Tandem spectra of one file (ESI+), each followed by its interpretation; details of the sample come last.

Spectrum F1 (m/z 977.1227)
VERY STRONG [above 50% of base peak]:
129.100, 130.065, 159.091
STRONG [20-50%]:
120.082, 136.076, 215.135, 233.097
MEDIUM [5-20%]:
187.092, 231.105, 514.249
Small ions: 130.065 C9H8N+. Commonly read as 130.065 (indole methylene), though other structures fit. No formula scored well. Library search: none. Retention 6.2 min.

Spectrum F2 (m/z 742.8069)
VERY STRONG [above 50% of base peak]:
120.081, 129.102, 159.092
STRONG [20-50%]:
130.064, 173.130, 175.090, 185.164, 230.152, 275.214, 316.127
No formula scored well. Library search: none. Retention 6.4 min.

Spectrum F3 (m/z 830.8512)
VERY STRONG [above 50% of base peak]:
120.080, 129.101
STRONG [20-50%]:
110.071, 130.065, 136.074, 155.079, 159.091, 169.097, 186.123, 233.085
Small ions: 130.065 C9H8N+. Commonly read as 130.065 (indole methylene), though other structures fit. No formula scored well. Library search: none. Retention 6.6 min.

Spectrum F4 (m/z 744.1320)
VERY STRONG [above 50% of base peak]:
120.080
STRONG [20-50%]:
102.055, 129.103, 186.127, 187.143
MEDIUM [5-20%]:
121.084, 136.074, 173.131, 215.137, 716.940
Small ions: 102.055 C4H8NO2+. No formula scored well. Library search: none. Retention 6.7 min.

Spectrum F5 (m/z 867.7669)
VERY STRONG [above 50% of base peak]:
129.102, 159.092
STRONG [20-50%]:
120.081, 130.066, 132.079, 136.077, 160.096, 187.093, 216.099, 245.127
Small ions: 130.066 C9H8N+. Commonly read as 130.066 (indole methylene), though other structures fit. No formula scored well. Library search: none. Retention 6.4 min.

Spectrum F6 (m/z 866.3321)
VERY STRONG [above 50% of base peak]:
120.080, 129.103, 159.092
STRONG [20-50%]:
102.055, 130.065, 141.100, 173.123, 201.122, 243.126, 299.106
Small ions: 130.065 C9H8N+, 102.055 C4H8NO2+. Commonly read as 130.065 (indole methylene), though other structures fit. No formula scored well. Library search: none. Retention 6.4 min.

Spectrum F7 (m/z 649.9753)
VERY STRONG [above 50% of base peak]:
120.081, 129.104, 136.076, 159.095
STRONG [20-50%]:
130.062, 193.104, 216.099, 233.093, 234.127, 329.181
No formula scored well. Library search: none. Retention 6.1 min.

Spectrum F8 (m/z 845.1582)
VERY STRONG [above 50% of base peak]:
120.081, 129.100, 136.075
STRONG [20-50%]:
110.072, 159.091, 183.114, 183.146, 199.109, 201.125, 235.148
Small ions: 159.091 C10H11N2+. Commonly read as 159.091 (tryptophan immonium), though other structures fit. No formula scored well. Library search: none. Retention 6.6 min.

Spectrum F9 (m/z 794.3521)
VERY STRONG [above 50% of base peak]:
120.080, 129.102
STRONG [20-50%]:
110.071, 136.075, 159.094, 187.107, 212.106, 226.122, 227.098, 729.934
No formula scored well. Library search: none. Retention 6.8 min.

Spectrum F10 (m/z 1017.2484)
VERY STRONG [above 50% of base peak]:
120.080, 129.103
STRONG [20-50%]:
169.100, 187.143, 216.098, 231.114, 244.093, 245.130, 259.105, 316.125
No formula scored well. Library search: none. Retention 6.7 min.

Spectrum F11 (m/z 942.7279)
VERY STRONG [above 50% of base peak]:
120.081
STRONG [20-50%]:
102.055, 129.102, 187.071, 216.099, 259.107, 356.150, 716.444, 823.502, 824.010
Small ions: 102.055 C4H8NO2+. No formula scored well. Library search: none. Retention 6.8 min.

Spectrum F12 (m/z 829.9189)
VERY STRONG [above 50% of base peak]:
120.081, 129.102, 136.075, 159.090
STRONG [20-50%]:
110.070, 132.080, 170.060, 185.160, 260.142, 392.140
Small ions: 132.080 C9H10N+. No formula scored well. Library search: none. Retention 6.2 min.

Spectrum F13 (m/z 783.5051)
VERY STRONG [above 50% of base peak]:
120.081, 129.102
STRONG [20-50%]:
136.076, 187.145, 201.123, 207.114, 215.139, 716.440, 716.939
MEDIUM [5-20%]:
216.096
No formula scored well. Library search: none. Retention 6.8 min.

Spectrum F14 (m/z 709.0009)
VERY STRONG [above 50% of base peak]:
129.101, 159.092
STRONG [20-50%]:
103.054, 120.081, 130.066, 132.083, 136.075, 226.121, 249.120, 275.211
Small ions: 103.054 C8H7+. No formula scored well. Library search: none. Retention 6.3 min.

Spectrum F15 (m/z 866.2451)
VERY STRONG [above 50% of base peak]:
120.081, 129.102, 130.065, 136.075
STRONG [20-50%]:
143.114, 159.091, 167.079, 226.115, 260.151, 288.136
Small ions: 130.065 C9H8N+. Commonly read as 130.065 (indole methylene), though other structures fit. No formula scored well. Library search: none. Retention 6.6 min.

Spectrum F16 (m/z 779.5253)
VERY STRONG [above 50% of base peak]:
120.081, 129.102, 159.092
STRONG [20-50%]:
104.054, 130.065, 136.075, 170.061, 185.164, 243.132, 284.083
Small ions: 130.065 C9H8N+. Commonly read as 130.065 (indole methylene), though other structures fit. No formula scored well. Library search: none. Retention 6.1 min.

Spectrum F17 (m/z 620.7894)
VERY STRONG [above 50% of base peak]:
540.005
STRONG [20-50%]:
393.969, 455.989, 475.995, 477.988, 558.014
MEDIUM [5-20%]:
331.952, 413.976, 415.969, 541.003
Reads as inorganic or metal-containing ion. Retention 5.6 min.

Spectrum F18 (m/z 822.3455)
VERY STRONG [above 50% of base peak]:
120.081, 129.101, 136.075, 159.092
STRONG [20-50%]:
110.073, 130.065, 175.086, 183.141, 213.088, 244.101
Small ions: 130.065 C9H8N+. Commonly read as 130.065 (indole methylene), though other structures fit. No formula scored well. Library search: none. Retention 6.7 min.

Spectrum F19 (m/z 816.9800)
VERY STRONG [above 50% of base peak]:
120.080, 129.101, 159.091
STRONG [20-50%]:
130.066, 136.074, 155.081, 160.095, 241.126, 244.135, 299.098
Small ions: 159.091 C10H11N2+, 130.066 C9H8N+. Commonly read as 159.091 (tryptophan immonium), 130.066 (indole methylene), though other structures fit. No formula scored well. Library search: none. Retention 6.1 min.

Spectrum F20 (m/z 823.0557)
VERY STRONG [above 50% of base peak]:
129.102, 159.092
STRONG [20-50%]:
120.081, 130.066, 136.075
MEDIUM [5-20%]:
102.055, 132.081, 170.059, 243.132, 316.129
Small ions: 132.081 C9H10N+, 130.066 C9H8N+, 102.055 C4H8NO2+. Commonly read as 130.066 (indole methylene), though other structures fit. No formula scored well. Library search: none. Retention 6.1 min.

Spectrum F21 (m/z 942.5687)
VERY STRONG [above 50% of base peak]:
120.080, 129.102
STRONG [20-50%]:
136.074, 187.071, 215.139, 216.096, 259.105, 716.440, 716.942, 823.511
No formula scored well. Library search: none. Retention 6.9 min.

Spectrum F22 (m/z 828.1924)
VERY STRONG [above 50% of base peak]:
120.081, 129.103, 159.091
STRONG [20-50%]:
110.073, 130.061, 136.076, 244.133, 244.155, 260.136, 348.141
No formula scored well. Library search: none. Retention 6.4 min.

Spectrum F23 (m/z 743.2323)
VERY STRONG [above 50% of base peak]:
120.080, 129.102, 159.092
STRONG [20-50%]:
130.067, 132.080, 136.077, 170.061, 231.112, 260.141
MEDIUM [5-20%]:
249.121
Small ions: 132.080 C9H10N+. No formula scored well. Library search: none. Retention 6.0 min.

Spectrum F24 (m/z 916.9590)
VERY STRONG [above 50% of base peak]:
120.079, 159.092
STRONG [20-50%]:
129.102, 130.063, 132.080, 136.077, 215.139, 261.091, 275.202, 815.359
Small ions: 136.077 C8H10NO+, 132.080 C9H10N+. Commonly read as 136.077 (tyrosine immonium), though other structures fit. No formula scored well. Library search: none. Retention 6.1 min.

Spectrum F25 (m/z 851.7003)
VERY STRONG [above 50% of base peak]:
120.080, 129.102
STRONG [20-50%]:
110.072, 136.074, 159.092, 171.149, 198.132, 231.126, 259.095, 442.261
No formula scored well. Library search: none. Retention 6.7 min.

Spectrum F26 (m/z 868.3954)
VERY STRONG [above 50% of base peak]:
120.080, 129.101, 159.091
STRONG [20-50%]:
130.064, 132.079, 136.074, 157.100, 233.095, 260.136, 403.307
No formula scored well. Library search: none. Retention 6.2 min.

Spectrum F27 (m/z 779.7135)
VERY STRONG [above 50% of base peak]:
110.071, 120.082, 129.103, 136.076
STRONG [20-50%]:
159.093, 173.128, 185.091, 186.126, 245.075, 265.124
No formula scored well. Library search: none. Retention 6.6 min.

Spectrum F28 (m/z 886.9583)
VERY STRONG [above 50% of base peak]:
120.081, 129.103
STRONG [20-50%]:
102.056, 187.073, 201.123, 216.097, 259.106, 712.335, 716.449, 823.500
Small ions: 102.056 C4H8NO2+. No formula scored well. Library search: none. Retention 6.8 min.

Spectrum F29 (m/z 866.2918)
VERY STRONG [above 50% of base peak]:
120.081, 129.102, 130.065 [C9H8N+], 159.092 [C10H11N2+]
STRONG [20-50%]:
102.055 [C4H8NO2+], 132.080 [C9H10N+], 136.076 [C8H10NO+], 216.103, 235.109, 260.141
Ion formula probably C42H49KN7O9S+. Retention 6.0 min.

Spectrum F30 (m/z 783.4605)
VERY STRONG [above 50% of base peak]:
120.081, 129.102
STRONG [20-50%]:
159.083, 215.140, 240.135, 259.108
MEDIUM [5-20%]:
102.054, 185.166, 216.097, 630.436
Small ions: 102.054 C4H8NO2+. No formula scored well. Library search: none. Retention 6.8 min.

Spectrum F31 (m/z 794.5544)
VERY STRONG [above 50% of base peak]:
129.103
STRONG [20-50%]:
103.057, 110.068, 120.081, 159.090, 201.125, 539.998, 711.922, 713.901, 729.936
Ion formula probably C48H76NO8+. Another ion of the same compound would help confirm this. Much of the strong signal is not assigned to this ion. Retention 6.0 min.

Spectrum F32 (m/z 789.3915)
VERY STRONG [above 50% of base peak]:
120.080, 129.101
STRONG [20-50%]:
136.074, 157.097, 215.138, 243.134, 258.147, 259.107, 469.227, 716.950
No formula scored well. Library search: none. Retention 6.7 min.

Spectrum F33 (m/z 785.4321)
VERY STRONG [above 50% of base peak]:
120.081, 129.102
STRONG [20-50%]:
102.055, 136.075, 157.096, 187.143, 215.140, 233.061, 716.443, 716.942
Small ions: 102.055 C4H8NO2+. No formula scored well. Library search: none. Retention 6.7 min.

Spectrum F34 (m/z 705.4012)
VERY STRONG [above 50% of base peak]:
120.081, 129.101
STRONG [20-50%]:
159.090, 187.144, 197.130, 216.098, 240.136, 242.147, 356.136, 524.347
No formula scored well. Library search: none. Retention 6.8 min.

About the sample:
Species: Homo sapiens
Acquired on: maXis
Method: aqueous extract, maXis
Material: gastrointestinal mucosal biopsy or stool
Data set: Human dataset
